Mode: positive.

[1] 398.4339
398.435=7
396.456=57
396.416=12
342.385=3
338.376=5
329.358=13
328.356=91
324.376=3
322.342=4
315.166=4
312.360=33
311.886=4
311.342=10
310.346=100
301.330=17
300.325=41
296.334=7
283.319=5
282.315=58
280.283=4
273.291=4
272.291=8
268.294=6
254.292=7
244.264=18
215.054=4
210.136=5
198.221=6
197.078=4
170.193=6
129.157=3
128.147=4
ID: Ion formula probably C26H56NO+. This scan alone may not settle the call. It comes off at 10.0 min.

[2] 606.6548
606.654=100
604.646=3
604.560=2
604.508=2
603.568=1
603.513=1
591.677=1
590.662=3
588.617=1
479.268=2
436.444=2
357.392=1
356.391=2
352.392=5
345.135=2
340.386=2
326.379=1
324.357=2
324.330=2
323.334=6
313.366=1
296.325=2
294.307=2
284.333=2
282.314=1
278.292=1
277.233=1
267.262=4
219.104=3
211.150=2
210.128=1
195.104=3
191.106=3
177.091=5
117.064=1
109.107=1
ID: Likely siloxane background ion. This scan alone may not settle the call. (p = 0.92). It comes off at 9.9 min.

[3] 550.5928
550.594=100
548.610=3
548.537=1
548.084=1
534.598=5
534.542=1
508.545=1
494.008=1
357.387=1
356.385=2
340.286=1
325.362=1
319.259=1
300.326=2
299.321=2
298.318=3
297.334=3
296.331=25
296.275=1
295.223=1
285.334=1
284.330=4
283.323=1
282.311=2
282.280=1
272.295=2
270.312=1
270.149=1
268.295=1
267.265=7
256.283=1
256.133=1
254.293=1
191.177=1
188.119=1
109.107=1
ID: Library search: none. Candidate ion formulas, none certain: C37H76NO+, score 0.56. If right, neutral C37H75NO, [M+H]+. Under C37H76NO+: assigned ions: 508.545 C34H70NO+, 300.326 C19H42NO+, 296.331 C20H42N+, 282.280 C18H36NO+, 272.295 C17H38NO+. It comes off at 9.6 min.

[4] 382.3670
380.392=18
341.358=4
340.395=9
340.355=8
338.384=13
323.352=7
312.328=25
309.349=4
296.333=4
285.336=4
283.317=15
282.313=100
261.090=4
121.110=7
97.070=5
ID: Ion formula probably C24H48NO2+. This scan alone may not settle the call. It comes off at 9.6 min.

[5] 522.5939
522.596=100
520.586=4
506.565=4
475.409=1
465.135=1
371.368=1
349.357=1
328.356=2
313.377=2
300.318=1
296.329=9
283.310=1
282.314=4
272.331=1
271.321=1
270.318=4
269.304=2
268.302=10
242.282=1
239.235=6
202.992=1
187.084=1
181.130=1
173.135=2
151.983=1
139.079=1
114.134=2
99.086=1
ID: Ion formula probably C36H76N+. It comes off at 9.9 min.

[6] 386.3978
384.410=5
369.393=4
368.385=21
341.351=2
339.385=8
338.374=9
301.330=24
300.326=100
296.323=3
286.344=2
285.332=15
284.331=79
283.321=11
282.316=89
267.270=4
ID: Likely formula C24H51NO2 ([M+H]+, ion C24H52NO2+). (p = 0.71). It comes off at 9.3 min.
Peaks:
  282.316 C19H40N+
  284.331 C19H42N+
  300.326 C19H42NO+

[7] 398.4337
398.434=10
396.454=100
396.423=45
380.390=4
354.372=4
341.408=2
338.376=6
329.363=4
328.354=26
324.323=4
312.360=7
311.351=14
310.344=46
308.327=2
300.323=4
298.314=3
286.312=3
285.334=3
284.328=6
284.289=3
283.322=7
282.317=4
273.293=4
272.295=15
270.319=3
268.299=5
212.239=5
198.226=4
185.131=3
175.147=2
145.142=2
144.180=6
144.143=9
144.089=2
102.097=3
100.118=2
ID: Ion formula probably C26H56NO+. This scan alone may not settle the call. It comes off at 9.4 min.

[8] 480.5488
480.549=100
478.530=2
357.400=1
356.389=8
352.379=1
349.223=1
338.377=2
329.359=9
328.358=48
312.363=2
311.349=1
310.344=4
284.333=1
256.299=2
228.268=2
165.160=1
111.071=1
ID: Ion formula probably C33H70N+. This scan alone may not settle the call. It comes off at 9.5 min.

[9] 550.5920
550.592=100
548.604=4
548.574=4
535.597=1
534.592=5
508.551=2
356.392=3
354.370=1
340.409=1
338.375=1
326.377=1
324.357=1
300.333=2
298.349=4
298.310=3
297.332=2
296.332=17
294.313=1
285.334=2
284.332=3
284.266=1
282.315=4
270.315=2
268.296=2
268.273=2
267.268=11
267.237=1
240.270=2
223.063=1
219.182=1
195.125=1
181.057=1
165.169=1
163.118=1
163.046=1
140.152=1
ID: Ion formula probably C37H76NO+. This scan alone may not settle the call. (p = 0.73). It comes off at 9.6 min.
Peaks:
  240.270 C16H34N+
  267.268 C18H35O+
  284.332 C19H42N+
  296.332 C20H42N+
  298.310 C19H40NO+
  298.349 C20H44N+
  356.392 C23H50NO+
  508.551 C34H70NO+
  550.592 precursor

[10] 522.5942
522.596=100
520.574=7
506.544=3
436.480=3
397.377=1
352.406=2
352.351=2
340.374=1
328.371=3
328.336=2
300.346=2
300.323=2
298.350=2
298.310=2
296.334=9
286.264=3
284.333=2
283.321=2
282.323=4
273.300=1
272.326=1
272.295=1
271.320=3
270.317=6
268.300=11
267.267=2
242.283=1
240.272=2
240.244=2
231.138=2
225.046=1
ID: Ion formula probably C36H76N+. It comes off at 9.9 min.

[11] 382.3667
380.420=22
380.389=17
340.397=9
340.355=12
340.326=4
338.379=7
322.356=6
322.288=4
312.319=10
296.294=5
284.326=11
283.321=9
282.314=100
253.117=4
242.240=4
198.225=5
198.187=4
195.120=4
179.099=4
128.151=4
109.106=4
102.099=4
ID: The ion is C24H48NO2+. This scan alone may not settle the call. It comes off at 9.6 min.

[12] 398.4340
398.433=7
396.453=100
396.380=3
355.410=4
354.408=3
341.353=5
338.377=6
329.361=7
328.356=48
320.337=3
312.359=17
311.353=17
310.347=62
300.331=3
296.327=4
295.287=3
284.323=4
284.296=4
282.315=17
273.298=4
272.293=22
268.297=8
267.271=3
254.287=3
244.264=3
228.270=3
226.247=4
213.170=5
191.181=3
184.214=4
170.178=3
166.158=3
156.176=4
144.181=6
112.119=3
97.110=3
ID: Ion formula probably C26H56NO+. This scan alone may not settle the call. It comes off at 9.5 min.

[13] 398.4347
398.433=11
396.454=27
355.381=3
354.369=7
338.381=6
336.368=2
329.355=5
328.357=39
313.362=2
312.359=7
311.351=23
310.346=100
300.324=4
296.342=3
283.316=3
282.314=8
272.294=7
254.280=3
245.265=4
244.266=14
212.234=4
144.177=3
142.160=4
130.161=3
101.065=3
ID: Ion formula probably C26H56NO+. This scan alone may not settle the call. It comes off at 9.8 min.

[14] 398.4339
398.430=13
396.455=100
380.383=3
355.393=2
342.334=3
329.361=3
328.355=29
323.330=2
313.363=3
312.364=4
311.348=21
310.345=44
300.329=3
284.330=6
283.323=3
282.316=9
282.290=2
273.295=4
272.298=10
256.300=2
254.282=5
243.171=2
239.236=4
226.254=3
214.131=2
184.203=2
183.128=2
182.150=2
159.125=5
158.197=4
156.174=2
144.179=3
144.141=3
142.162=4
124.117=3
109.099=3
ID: Ion formula probably C26H56NO+. This scan alone may not settle the call. It comes off at 9.4 min.

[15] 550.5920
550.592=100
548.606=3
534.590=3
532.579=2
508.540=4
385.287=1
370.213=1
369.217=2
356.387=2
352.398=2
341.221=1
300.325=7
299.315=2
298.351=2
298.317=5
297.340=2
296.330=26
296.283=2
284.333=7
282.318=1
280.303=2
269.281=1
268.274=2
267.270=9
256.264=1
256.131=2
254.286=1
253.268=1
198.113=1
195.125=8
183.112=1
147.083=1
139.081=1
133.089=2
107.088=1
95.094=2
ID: Ion formula probably C37H76NO+. This scan alone may not settle the call. (p = 0.77). It comes off at 9.6 min.
Peaks:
  254.286 C17H36N+
  256.264 C16H34NO+
  267.270 C18H35O+
  280.303 C19H38N+
  282.318 C19H40N+
  284.333 C19H42N+
  296.330 C20H42N+
  298.351 C20H44N+
  352.398 C24H50N+
  550.592 precursor

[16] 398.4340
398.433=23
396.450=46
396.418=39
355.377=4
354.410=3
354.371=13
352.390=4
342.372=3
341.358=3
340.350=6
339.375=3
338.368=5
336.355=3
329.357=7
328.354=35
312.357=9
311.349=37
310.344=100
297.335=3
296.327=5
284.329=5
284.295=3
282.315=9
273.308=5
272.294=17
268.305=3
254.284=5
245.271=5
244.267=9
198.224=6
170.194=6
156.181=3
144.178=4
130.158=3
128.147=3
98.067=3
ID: Ion formula probably C26H56NO+. This scan alone may not settle the call. It comes off at 9.7 min.

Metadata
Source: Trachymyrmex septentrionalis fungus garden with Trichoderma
MS platform: impact
Run details: material: fungus garden; extract: dichloromethane-methanol 2:1; treatment: Trichoderma sp. JKS1884
Dataset: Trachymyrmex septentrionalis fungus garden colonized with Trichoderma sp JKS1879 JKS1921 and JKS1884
Keywords: Fungus garden, Trichoderma
Repository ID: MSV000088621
